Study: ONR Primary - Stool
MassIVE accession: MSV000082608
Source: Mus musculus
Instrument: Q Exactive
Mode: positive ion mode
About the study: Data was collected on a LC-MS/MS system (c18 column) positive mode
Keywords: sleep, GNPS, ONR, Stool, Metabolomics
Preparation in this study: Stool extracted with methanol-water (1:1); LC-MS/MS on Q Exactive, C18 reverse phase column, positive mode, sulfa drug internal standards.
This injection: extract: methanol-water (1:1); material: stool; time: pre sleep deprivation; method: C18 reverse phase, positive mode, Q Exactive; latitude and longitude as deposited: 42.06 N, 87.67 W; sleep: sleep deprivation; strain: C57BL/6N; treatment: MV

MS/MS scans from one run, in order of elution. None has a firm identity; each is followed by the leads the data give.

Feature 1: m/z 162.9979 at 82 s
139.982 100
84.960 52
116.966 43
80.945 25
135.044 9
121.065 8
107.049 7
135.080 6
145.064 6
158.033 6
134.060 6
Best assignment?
Reads as inorganic or metal-containing ion. Confidence 0.80.

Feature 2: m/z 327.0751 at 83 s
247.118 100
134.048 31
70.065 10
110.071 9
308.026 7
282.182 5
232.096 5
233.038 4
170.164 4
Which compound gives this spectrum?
Best ion formula, uncertain: C12H15N4O5S+. Confidence 0.68.
Annotated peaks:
m/z 70.065 C4H8N+
m/z 110.071 C5H8N3+
m/z 134.048 C7H6N2O+•
m/z 233.038 C11H9N2O2S+
m/z 247.118 C12H15N4O2+

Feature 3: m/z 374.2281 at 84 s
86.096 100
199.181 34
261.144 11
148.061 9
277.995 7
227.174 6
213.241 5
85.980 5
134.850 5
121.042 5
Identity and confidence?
Tentatively Ile-Leu-Glu, CCC(C)C(N)C(=O)NC(CC(C)C)C(=O)NC(CCC(=O)O)C(=O)O or a related isomer (C17H31N3O6, [M+H]+). Confidence 0.50.
Annotated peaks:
m/z 86.096 C5H12N+
m/z 148.061 C5H10NO4+
m/z 199.181 C11H23N2O+
m/z 227.174 C12H23N2O2+
m/z 261.144 C11H21N2O5+
Ranked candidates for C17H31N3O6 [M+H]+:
Ile-Ile-Glu, CCC(C)C(N)C(=O)NC(C(=O)NC(CCC(=O)O)C(=O)O)C(C)CC: 0.06
Leu-Leu-Glu, CC(C)CC(N)C(=O)NC(CC(C)C)C(=O)NC(CCC(=O)O)C(=O)O: 0.06
Ile-Leu-Glu, CCC(C)C(N)C(=O)NC(CC(C)C)C(=O)NC(CCC(=O)O)C(=O)O: 0.05
none of these: 0.83

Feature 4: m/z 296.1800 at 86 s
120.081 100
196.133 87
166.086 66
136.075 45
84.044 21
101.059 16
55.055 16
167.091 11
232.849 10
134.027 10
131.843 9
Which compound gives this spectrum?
Small ions: 136.075 C8H10NO+, 120.081 C8H10N+, 84.044 C4H6NO+, 55.055 C4H7+. Commonly read as 136.075 (tyrosine immonium), 120.081 (phenylalanine immonium), 84.044 (glutamate or glutamine fragment), though other structures fit. Formula: undetermined. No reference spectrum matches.

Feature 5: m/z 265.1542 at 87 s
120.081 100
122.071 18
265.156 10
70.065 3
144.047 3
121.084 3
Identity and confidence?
Likely Phenylalanylvaline, CC(C)C(NC(=O)C(N)Cc1ccccc1)C(=O)O or a close isomer (C14H20N2O3, [M+H]+). Class: Carboxylic acids and derivatives. Confidence 0.88.
Annotated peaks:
m/z 120.081 C8H10N+
m/z 265.156 C14H21N2O3+ precursor
Ranked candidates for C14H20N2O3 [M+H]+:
Phenylalanylvaline, CC(C)C(NC(=O)C(N)Cc1ccccc1)C(=O)O: 0.88
none of these: 0.12

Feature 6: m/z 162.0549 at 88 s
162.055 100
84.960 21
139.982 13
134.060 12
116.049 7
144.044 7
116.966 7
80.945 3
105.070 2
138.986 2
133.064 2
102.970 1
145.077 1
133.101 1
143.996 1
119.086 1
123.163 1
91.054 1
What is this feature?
Best ion formula, uncertain: C9H8NO2+.

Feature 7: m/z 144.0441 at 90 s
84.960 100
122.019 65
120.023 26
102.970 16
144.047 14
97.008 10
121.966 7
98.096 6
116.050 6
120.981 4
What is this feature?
Best ion formula, uncertain: C9H6NO+. A better scan would help confirm this. Some main peaks are unassigned, so the spectrum may be mixed.

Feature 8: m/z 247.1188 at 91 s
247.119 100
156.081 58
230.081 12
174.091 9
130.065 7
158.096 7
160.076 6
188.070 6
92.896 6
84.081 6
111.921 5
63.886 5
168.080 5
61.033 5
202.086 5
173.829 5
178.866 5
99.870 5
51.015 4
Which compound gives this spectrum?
Candidate ion formulas, none certain: C12H15N4O2+ (64% of fragment height). Under C12H15N4O2+: assigned ions: 188.070 C11H10NO2+, 174.091 C11H12NO+, 160.076 C10H10NO+, 158.096 C11H12N+, 156.081 C11H10N+, 130.065 C9H8N+, 84.081 C5H10N+. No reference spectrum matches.

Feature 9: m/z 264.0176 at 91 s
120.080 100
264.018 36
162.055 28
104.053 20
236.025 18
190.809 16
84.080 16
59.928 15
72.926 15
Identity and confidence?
Candidate ion formulas, none certain: C10H12Cl2NO3+ (59% of fragment height). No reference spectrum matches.

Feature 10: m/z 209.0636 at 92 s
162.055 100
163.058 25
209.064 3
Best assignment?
Ion C10H10NO4+, likely [M+H]+ of C10H9NO4; structure open. What was isolated is the M+1 isotope of that ion. Confidence 0.85.

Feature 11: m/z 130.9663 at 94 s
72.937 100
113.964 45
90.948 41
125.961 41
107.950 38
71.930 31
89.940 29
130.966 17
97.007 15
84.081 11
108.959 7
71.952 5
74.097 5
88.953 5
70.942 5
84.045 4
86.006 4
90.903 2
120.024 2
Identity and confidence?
Reads as inorganic or metal-containing ion. Confidence 0.80.

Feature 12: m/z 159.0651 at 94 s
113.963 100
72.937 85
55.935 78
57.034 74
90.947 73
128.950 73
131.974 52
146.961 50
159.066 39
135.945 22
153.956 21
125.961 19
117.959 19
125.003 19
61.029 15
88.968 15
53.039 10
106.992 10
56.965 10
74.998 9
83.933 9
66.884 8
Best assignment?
Best ion formula, uncertain: C7H11O4+. A better scan would help confirm this. Some main peaks are unassigned, so the spectrum may be mixed.

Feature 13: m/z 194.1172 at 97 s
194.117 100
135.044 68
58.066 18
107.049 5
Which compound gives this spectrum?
Ion C11H16NO2+, likely [M]+ of C11H16NO2; structure open. Confidence 0.88.
Annotated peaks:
m/z 58.066 C3H8N+
m/z 107.049 C7H7O+
m/z 135.044 C8H7O2+
m/z 194.117 C11H16NO2+ precursor
Ranked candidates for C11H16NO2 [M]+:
(4-carboxyphenyl)methyl-trimethylazanium, C[N+](C)(C)Cc1ccc(C(=O)O)cc1: 0.50
(3-carboxyphenyl)methyl-trimethylazanium, C[N+](C)(C)Cc1cccc(C(=O)O)c1: 0.06
none of these: 0.44

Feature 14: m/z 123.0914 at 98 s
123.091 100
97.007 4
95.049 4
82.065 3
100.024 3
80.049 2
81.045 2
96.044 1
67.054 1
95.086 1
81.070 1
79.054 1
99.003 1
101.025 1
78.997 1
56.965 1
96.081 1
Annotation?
Best ion formula, uncertain: C7H11N2+.

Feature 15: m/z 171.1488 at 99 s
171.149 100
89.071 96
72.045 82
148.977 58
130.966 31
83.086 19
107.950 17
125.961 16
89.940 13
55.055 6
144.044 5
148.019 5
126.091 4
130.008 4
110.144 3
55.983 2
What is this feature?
[M+H]+ of C9H18N2O; best candidate, uncertain: 3-Cyclohexyl-1,1-dimethylurea, CN(C)C(=O)NC1CCCCC1. Confidence 0.60.
Annotated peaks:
m/z 55.055 C4H7+
m/z 72.045 C3H6NO+
m/z 83.086 C6H11+
m/z 89.071 C3H9N2O+
m/z 126.091 C7H12NO+
m/z 171.149 C9H19N2O+ precursor
Ranked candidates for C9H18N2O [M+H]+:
3-Cyclohexyl-1,1-dimethylurea, CN(C)C(=O)NC1CCCCC1: 0.60
none of these: 0.40
